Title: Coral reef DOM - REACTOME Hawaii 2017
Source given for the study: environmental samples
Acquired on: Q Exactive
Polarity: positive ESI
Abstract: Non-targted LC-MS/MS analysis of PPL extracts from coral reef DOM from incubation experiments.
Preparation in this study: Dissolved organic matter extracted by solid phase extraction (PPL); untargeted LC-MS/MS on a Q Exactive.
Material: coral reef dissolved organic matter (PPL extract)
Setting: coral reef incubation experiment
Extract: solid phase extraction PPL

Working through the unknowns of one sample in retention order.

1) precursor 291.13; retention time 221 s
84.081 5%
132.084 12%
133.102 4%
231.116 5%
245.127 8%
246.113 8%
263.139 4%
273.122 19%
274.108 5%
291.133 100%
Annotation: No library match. No formula scored well. Small ions: 133.102 C10H13+, 84.081 C5H10N+.

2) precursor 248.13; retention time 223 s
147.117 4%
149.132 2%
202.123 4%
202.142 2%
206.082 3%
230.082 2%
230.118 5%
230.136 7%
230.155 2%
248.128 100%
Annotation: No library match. No formula scored well. Small ions: 149.132 C11H17+, 147.117 C11H15+.

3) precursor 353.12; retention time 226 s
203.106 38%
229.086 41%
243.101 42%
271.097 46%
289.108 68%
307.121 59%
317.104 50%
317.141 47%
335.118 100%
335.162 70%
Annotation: Reads as calcium adduct ion (CaC15H25N2O3S+). Confidence 0.66.

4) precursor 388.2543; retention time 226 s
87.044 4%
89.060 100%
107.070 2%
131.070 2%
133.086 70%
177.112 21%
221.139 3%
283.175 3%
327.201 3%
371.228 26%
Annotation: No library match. No formula scored well. Small ions: 133.086 C6H13O3+, 89.060 C4H9O2+.

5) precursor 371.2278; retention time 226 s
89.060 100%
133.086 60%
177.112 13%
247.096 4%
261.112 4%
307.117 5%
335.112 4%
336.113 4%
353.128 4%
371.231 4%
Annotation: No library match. No formula scored well. Small ions: 133.086 C6H13O3+, 89.060 C4H9O2+.

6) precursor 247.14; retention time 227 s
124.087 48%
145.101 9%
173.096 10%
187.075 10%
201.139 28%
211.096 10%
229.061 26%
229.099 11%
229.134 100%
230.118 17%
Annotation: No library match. No formula scored well. Small ions: 124.087 C6H10N3+.

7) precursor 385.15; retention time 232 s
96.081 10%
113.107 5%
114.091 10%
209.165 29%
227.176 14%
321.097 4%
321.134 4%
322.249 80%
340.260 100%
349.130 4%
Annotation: Reads as calcium adduct ion (CaC12H29N2O9+). Confidence 0.50.

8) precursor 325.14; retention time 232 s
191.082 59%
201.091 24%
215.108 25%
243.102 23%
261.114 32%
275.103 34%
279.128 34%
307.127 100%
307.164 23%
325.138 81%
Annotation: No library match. No formula scored well.

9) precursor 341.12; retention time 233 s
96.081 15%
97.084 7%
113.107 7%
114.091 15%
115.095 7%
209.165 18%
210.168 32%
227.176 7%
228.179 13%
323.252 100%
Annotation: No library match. No formula scored well. Small ions: 114.091 C6H12NO+, 113.107 C6H13N2+, 96.081 C6H10N+.

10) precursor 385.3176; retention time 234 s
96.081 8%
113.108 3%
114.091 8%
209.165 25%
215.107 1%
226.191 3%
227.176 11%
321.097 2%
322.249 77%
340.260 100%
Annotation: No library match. No formula scored well. Small ions: 114.091 C6H12NO+, 96.081 C6H10N+.

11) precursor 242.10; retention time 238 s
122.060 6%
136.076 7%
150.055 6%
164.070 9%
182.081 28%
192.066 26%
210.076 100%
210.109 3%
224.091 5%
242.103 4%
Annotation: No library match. No formula scored well.

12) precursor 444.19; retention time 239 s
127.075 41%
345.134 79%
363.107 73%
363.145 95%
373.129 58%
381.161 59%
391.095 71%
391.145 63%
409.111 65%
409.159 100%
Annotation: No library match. No formula scored well. Small ions: 127.075 C7H11O2+.

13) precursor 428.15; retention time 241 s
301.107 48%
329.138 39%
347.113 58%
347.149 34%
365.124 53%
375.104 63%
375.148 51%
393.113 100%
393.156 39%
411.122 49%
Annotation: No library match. No formula scored well.

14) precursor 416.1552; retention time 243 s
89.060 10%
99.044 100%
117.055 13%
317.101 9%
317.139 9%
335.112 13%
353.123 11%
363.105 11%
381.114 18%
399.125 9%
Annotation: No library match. No formula scored well. Small ions: 117.055 C5H9O3+, 99.044 C5H7O2+, 89.060 C4H9O2+.

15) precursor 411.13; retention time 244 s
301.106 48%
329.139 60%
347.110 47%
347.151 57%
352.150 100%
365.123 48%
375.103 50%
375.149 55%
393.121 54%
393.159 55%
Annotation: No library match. No formula scored well.

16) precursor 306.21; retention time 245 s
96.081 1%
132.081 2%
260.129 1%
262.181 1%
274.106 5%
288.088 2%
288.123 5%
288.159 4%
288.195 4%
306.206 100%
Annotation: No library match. No formula scored well. Small ions: 96.081 C6H10N+.

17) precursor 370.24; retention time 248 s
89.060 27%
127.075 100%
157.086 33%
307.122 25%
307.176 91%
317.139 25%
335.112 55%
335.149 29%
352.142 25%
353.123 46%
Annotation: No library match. No formula scored well. Small ions: 157.086 C8H13O3+, 127.075 C7H11O2+, 89.060 C4H9O2+.

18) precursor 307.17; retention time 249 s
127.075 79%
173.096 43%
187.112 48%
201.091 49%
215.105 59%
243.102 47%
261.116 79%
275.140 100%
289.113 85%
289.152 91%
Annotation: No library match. No formula scored well. Small ions: 127.075 C7H11O2+.

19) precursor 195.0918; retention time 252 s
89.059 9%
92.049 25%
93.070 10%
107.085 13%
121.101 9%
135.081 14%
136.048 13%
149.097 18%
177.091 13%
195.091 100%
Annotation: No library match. No formula scored well. Small ions: 121.101 C9H13+, 107.085 C8H11+, 93.070 C7H9+.

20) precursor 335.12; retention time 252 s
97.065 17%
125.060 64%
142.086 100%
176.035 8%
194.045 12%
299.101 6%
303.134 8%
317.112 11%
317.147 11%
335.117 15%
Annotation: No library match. No formula scored well. Small ions: 142.086 C7H12NO2+, 125.060 C7H9O2+, 97.065 C6H9O+.

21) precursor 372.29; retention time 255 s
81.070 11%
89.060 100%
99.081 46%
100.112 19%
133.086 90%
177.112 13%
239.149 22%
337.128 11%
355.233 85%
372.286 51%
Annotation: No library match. No formula scored well. Small ions: 133.086 C6H13O3+, 100.112 C6H14N+, 99.081 C6H11O+, 89.060 C4H9O2+, 81.070 C6H9+.

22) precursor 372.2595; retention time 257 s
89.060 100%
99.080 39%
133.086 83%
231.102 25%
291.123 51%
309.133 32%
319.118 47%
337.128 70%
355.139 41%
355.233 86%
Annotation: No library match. No formula scored well. Small ions: 133.086 C6H13O3+, 99.080 C6H11O+, 89.060 C4H9O2+.

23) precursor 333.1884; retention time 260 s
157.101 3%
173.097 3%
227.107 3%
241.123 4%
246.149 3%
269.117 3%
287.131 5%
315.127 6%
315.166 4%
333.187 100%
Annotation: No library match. No formula scored well. Small ions: 157.101 C12H13+.

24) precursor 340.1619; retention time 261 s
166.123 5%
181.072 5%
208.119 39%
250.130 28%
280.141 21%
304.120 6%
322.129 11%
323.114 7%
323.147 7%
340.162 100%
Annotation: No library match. No formula scored well. Small ions: 166.123 C10H16NO+.

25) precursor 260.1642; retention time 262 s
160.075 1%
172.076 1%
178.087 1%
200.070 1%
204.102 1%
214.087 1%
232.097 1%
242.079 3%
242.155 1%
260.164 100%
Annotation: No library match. No formula scored well. Small ions: 160.075 C10H10NO+.

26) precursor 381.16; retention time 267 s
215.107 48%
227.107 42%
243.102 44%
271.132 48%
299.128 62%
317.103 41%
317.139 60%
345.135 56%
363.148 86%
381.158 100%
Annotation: Reads as calcium adduct ion (CaC13H31N3O5S+). Confidence 0.74.

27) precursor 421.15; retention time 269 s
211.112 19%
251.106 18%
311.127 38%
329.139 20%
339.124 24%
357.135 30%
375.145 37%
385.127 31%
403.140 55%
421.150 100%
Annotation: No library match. No formula scored well.

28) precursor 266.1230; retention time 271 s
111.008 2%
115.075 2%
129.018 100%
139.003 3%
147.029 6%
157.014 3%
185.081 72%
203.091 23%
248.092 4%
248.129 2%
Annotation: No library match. No formula scored well. Small ions: 147.029 C5H7O5+.

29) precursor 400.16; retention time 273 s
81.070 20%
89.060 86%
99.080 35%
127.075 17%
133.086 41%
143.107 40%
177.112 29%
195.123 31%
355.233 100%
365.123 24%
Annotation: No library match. No formula scored well. Small ions: 143.107 C8H15O2+, 133.086 C6H13O3+, 127.075 C7H11O2+, 99.080 C6H11O+, 89.060 C4H9O2+, 81.070 C6H9+.

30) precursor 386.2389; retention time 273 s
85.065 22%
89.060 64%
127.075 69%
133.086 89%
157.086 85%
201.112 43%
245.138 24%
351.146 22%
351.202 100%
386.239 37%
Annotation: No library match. No formula scored well. Small ions: 157.086 C8H13O3+, 133.086 C6H13O3+, 127.075 C7H11O2+, 89.060 C4H9O2+, 85.065 C5H9O+.

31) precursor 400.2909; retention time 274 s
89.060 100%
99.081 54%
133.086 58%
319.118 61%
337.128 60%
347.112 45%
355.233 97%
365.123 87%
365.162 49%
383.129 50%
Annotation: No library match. No formula scored well. Small ions: 133.086 C6H13O3+, 99.081 C6H11O+, 89.060 C4H9O2+.

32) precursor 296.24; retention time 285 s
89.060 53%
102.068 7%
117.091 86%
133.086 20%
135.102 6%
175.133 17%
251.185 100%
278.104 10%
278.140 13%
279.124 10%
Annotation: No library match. No formula scored well. Small ions: 89.060 C4H9O2+.

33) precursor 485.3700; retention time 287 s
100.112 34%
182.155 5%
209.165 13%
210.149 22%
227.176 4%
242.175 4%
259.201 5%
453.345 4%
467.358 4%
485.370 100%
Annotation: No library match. No formula scored well. Small ions: 100.112 C6H14N+.

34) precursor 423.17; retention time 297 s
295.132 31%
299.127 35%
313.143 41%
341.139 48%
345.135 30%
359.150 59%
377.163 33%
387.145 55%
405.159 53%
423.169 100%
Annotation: Reads as metal adduct ion. Confidence 0.84.
